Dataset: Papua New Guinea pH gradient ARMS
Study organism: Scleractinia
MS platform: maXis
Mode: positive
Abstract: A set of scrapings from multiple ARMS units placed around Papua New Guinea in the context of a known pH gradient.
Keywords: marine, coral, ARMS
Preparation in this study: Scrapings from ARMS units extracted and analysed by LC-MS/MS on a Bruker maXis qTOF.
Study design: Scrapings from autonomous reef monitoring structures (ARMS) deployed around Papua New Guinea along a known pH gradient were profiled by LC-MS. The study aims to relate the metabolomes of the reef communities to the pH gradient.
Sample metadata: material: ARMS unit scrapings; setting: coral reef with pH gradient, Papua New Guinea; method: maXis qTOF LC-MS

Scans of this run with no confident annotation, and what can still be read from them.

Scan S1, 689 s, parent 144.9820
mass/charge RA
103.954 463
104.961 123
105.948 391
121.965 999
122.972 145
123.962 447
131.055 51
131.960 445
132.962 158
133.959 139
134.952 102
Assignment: Likely inorganic or metal-containing ion.

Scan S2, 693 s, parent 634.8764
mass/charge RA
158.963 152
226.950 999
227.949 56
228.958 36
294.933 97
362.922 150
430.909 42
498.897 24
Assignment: Likely inorganic or metal-containing ion.

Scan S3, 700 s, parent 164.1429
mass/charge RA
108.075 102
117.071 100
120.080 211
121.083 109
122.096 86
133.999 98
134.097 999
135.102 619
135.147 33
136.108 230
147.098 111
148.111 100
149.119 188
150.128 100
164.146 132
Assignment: Ion C11H18N+, likely [M+H]+ of C11H17N; structure open. A better scan would help confirm this.
Peaks:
120.080 C8H10N+
122.096 C8H12N+
134.097 C9H12N+
148.111 C10H14N+
150.128 C10H16N+

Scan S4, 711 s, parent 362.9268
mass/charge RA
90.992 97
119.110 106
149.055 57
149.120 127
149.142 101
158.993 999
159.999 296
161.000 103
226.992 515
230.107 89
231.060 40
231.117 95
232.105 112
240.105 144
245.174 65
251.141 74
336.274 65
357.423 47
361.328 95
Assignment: Likely inorganic or metal-containing ion. A better scan would help confirm this.

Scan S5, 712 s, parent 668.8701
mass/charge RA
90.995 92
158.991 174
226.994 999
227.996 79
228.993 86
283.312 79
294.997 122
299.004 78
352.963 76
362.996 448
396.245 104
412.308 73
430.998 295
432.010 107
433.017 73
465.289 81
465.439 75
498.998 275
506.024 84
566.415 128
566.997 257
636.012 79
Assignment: Likely inorganic or metal-containing ion. A better scan would help confirm this.

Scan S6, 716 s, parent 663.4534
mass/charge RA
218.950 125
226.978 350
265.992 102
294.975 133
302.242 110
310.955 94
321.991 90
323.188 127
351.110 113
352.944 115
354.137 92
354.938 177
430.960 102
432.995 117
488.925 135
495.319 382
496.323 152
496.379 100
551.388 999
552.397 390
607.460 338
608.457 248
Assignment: The ion is C42H64O4P+. A better scan would help confirm this.

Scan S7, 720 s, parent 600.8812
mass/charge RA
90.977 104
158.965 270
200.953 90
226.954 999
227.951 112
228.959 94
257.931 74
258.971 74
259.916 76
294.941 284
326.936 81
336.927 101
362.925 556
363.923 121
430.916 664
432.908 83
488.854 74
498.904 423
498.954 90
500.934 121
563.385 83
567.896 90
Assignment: Likely inorganic or metal-containing ion.

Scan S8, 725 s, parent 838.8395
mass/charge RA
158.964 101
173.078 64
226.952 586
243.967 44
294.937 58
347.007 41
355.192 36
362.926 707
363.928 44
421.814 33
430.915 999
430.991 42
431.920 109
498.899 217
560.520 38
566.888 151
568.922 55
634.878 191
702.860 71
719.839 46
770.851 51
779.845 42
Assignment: Reads as salt cluster ion (C12H8O20F6Na11+).

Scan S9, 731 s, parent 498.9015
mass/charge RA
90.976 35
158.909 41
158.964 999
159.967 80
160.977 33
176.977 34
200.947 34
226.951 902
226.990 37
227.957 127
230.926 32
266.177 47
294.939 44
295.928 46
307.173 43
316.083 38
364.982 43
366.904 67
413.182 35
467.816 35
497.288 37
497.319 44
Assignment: Likely inorganic or metal-containing ion.

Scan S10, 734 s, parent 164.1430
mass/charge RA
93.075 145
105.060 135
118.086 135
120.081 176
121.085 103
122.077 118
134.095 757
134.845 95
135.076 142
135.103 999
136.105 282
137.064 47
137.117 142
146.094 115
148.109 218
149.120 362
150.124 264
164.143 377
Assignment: Ion C11H18N+, likely [M+H]+ of C11H17N; structure open. A better scan would help confirm this.
Peaks:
120.081 C8H10N+
134.095 C9H12N+
164.143 C11H18N+ (precursor)

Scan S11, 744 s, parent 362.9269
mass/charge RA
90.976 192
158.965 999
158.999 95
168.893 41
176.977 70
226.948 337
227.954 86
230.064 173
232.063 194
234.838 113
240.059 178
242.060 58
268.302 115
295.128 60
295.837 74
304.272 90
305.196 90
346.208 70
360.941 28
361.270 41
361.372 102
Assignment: Likely inorganic or metal-containing ion.

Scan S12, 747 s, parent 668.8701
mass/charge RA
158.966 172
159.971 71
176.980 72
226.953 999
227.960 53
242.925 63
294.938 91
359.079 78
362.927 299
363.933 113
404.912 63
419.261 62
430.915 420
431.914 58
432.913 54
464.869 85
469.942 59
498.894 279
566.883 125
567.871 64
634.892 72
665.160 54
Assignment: Likely inorganic or metal-containing ion.

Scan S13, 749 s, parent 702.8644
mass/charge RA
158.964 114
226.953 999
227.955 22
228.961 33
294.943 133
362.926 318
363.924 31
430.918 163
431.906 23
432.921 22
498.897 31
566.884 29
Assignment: Reads as salt cluster ion (C7H14O21P2Na9+). A better scan would help confirm this.

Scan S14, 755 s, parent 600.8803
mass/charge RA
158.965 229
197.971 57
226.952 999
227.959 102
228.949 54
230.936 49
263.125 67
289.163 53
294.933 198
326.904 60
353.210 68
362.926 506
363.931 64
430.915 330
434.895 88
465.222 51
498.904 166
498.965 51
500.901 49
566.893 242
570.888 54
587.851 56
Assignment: Likely inorganic or metal-containing ion.

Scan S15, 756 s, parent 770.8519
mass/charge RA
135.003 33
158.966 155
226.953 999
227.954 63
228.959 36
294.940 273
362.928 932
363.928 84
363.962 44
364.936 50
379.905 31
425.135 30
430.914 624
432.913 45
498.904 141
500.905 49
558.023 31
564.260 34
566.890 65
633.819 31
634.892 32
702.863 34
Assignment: Reads as salt cluster ion (C11H7O18F6Na10+).

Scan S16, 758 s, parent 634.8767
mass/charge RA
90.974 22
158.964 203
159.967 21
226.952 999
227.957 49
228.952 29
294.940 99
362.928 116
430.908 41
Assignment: Likely inorganic or metal-containing ion.

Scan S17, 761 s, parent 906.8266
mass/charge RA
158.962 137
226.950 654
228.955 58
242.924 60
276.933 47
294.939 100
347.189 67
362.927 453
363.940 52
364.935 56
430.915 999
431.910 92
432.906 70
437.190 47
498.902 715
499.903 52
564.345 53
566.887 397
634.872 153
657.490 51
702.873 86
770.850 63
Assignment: Reads as salt cluster ion (C13H13O26Na14+).

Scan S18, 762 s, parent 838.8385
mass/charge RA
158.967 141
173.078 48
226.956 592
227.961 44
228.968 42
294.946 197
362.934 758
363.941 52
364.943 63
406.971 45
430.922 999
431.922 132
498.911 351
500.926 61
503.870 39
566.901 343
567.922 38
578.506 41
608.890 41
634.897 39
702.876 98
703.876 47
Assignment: Reads as salt cluster ion (C12H8O20F6Na11+). A better scan would help confirm this.

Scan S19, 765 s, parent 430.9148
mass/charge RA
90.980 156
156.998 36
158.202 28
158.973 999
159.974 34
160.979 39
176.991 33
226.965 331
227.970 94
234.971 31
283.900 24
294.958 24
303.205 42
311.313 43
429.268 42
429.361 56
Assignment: Likely inorganic or metal-containing ion. A better scan would help confirm this.

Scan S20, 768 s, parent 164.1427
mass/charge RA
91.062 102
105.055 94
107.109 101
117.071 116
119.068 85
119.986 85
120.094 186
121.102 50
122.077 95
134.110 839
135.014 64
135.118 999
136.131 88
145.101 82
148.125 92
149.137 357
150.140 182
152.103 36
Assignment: Best ion formula, uncertain: C11H18N+. A better scan would help confirm this. Much of the strong signal is not assigned to this ion.

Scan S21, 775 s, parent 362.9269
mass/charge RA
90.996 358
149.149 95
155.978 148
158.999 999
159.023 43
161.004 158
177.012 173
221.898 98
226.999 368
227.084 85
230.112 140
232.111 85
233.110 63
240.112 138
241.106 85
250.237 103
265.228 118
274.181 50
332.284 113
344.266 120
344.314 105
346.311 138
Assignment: Likely inorganic or metal-containing ion. A better scan would help confirm this.

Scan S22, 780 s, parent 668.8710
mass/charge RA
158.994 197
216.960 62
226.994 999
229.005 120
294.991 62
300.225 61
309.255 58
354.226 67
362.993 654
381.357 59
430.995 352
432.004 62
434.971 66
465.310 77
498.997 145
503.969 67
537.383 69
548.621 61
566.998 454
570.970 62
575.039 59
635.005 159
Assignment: Likely inorganic or metal-containing ion. A better scan would help confirm this.
